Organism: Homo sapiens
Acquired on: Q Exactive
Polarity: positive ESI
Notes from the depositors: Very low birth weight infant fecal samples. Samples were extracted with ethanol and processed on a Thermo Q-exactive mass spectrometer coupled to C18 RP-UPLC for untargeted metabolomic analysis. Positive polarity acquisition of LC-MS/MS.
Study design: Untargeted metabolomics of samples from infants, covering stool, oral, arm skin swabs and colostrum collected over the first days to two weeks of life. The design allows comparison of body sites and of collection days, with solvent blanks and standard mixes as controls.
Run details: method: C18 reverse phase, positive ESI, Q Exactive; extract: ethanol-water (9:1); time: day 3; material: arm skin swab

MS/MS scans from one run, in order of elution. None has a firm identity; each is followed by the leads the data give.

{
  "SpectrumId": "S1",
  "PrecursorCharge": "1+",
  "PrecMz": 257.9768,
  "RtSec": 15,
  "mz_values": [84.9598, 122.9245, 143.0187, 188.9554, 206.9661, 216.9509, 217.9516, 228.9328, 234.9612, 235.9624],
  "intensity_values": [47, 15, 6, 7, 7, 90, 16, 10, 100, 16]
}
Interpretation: Likely inorganic or metal-containing ion.

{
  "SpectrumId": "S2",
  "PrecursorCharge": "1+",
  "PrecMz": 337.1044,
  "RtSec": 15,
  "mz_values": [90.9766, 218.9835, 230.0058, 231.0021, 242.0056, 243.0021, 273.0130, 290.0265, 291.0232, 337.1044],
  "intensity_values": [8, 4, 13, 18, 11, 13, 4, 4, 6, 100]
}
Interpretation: Ion formula probably C18H18NaO5+. This ion alone may not settle the call.

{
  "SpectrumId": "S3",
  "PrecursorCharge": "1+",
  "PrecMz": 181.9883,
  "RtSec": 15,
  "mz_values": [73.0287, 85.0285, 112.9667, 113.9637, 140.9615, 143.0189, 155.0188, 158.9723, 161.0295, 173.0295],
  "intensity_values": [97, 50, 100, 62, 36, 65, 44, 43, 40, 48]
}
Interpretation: Likely inorganic or metal-containing ion. A better scan would help confirm this.
